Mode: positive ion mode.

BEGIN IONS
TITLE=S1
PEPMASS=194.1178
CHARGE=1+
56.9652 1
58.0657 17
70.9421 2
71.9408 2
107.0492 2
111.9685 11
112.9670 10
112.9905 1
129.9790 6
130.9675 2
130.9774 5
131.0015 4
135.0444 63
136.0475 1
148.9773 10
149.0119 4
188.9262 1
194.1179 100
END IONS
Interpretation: Likely formula C11H16NO2 ([M]+, ion C11H16NO2+). (p = 0.74). tR 427 s.
Ranked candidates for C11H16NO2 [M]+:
(4-carboxyphenyl)methyl-trimethylazanium, C[N+](C)(C)Cc1ccc(C(=O)O)cc1 (51%)
other (49%)
Peak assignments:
58.0657 C3H8N+
135.0444 C8H7O2+ loss of C3H9N
194.1179 precursor

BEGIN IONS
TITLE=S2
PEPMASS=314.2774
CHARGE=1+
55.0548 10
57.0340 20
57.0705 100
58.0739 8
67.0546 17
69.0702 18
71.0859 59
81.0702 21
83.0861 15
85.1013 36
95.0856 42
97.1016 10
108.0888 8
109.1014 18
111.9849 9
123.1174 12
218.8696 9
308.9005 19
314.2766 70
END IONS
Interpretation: Ion formula probably C19H37O3+. The selected precursor is its M+1 isotope peak. (p = 0.85). tR 427 s.

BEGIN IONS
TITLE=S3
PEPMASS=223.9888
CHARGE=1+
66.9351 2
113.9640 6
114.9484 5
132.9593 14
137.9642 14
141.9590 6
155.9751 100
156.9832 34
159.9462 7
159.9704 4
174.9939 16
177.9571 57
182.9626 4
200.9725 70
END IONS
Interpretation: Reads as inorganic or metal-containing ion. (p = 0.80). tR 427 s.

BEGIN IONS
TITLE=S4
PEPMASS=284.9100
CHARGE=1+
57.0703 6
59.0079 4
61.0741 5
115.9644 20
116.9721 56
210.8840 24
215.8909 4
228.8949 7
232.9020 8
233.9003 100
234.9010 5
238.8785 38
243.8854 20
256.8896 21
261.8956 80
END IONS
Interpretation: Reads as inorganic or metal-containing ion. (p = 0.80). tR 428 s.

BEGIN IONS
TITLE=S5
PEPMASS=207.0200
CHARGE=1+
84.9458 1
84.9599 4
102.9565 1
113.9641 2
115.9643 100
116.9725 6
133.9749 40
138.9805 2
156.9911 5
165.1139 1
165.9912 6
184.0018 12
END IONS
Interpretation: Reads as inorganic or metal-containing ion. A better scan would help confirm this. (p = 0.78). tR 430 s.

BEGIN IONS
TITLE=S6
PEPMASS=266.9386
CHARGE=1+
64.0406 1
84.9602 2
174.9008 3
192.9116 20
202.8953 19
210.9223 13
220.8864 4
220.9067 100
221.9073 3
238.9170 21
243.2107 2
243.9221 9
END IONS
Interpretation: Reads as inorganic or metal-containing ion. (p = 0.80). tR 431 s.

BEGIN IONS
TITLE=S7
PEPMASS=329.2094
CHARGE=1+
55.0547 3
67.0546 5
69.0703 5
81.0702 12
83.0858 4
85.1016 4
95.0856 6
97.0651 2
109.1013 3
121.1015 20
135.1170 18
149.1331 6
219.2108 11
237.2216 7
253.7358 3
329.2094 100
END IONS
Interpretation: Ion formula probably C19H30NaO3+. A better scan would help confirm this. (p = 0.62). tR 432 s.
Peak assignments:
55.0547 C4H7+
67.0546 C5H7+
69.0703 C5H9+
81.0702 C6H9+
83.0858 C6H11+
85.1016 C6H13+
95.0856 C7H11+
97.0651 C6H9O+
109.1013 C8H13+
121.1015 C9H13+
135.1170 C10H15+
149.1331 C11H17+
219.2108 C16H27+
237.2216 C16H29O+ loss of C3HNaO2
329.2094 precursor

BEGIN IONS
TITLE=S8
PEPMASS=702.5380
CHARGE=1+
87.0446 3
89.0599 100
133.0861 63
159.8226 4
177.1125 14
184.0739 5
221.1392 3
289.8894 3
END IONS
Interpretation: Likely formula C35H72O12 ([M+NH4]+, ion C35H76NO12+). Class: Organooxygen compounds. (p = 0.85). tR 435 s.
Ranked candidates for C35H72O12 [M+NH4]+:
CCCCCCCCCCCCCOCCOCCOCCOCCOCCOCCOCCOCCOCCOCCOCCO (46%)
CC(C)CCCCCCCCCCOCCOCCOCCOCCOCCOCCOCCOCCOCCOCCOCCO (4%)
other (50%)
Peak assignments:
89.0599 C4H9O2+
133.0861 C6H13O3+
177.1125 C8H17O4+

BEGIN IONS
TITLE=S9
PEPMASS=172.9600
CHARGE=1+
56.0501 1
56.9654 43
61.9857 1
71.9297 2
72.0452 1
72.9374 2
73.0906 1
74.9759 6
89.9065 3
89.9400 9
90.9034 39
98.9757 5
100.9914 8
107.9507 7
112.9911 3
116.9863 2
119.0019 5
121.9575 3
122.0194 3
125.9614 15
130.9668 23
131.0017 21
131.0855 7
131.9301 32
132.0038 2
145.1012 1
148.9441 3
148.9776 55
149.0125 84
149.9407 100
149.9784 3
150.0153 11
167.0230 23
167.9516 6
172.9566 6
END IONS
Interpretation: Reads as inorganic or metal-containing ion. (p = 0.80). tR 436 s.

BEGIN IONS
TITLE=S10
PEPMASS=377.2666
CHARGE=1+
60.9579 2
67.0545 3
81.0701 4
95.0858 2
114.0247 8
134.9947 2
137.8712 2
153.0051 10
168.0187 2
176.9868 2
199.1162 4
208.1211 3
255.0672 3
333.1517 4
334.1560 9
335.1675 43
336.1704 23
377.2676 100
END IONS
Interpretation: Composition C21H38NaO4+; not identified further. This ion alone may not settle the call. tR 437 s.

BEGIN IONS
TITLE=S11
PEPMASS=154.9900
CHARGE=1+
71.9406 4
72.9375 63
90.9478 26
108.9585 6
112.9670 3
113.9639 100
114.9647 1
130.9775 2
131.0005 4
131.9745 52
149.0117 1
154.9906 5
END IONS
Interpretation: Reads as inorganic or metal-containing ion. (p = 0.80). tR 437 s.

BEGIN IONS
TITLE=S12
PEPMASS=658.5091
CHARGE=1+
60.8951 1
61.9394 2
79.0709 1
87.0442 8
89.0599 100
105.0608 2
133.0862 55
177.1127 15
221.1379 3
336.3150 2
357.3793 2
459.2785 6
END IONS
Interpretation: Likely formula C33H68O11 ([M+NH4]+, ion C33H72NO11+). Class: Organooxygen compounds. (p = 0.78). tR 437 s.
Ranked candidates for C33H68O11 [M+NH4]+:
C13-Alcohol-10-ethoxylate, CCCCCCCCCCCCCOCCOCCOCCOCCOCCOCCOCCOCCOCCOCCO (23%)
CCCCCCCCCCCC(C)OCCOCCOCCOCCOCCOCCOCCOCCOCCOCCO (20%)
CC(C)CCCCCCCCCCOCCOCCOCCOCCOCCOCCOCCOCCOCCOCCO (5%)
other (52%)
Peak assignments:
87.0442 C4H7O2+
89.0599 C4H9O2+
133.0862 C6H13O3+
177.1127 C8H17O4+

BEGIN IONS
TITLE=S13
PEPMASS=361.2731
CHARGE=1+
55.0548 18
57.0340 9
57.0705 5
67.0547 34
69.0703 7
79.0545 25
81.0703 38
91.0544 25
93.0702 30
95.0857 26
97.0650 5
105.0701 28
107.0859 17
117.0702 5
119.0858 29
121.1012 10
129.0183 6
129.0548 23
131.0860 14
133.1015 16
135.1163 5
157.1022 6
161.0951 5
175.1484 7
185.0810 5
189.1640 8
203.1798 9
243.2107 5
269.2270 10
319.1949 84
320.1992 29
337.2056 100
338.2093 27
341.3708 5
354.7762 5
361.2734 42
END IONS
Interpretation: Ion formula probably C23H37O3+. (p = 0.87). tR 438 s.
Peak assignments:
55.0548 C4H7+
57.0340 C3H5O+
57.0705 C4H9+
67.0547 C5H7+
69.0703 C5H9+
79.0545 C6H7+
81.0703 C6H9+
91.0544 C7H7+
93.0702 C7H9+
95.0857 C7H11+
97.0650 C6H9O+
105.0701 C8H9+
107.0859 C8H11+
117.0702 C9H9+
119.0858 C9H11+
121.1012 C9H13+
129.0548 C6H9O3+
131.0860 C10H11+
133.1015 C10H13+
135.1163 C10H15+
157.1022 C12H13+
175.1484 C13H19+
189.1640 C14H21+
203.1798 C15H23+
243.2107 C18H27+
269.2270 C20H29+ loss of C3H8O3
361.2734 precursor

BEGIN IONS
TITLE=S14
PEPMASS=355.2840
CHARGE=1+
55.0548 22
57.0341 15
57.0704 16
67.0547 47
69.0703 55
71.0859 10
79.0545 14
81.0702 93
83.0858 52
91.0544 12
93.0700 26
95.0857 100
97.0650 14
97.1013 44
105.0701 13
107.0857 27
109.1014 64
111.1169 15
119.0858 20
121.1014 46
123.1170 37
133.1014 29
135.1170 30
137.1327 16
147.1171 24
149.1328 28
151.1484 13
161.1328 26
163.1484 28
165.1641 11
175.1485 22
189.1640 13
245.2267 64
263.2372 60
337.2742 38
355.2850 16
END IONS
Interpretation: Likely formula C21H38O4 ([M+H]+, ion C21H39O4+). (p = 0.97). tR 438 s.
Peak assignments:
55.0548 C4H7+
57.0341 C3H5O+
57.0704 C4H9+
67.0547 C5H7+
69.0703 C5H9+
71.0859 C5H11+
79.0545 C6H7+
81.0702 C6H9+
83.0858 C6H11+
91.0544 C7H7+
93.0700 C7H9+
95.0857 C7H11+
97.0650 C6H9O+
97.1013 C7H13+
105.0701 C8H9+
107.0857 C8H11+
109.1014 C8H13+
111.1169 C8H15+
119.0858 C9H11+
121.1014 C9H13+
123.1170 C9H15+
133.1014 C10H13+
135.1170 C10H15+
137.1327 C10H17+
147.1171 C11H15+
149.1328 C11H17+
151.1484 C11H19+
161.1328 C12H17+
163.1484 C12H19+
165.1641 C12H21+
175.1485 C13H19+
189.1640 C14H21+
245.2267 C18H29+
263.2372 C18H31O+ loss of C3H8O3
337.2742 C21H37O3+ loss of H2O
355.2850 precursor

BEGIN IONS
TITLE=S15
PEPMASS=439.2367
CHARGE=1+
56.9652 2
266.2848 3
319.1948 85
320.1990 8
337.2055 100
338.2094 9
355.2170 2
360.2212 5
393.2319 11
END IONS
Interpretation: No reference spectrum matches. Ranked ion formulas (unconfirmed): C23H36ClN2O4+ 0.09. Losses from the precursor: CH2O2 to 393.2319. tR 438 s.

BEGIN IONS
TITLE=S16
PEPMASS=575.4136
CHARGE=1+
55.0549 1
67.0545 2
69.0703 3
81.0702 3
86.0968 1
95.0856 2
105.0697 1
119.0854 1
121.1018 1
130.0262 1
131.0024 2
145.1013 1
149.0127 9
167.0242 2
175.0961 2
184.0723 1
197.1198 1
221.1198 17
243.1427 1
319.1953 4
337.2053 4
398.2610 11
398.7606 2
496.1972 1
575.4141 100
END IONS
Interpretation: Composition C29H60NaO9+; not identified further. This ion alone may not settle the call. tR 440 s.

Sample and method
Source: Mus musculus
Acquired on: Q Exactive
Material: stomach
Method: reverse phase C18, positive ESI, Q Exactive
Extract: methanol-water (1:1)
Study: ABX 3D Mouse Plates 1-16
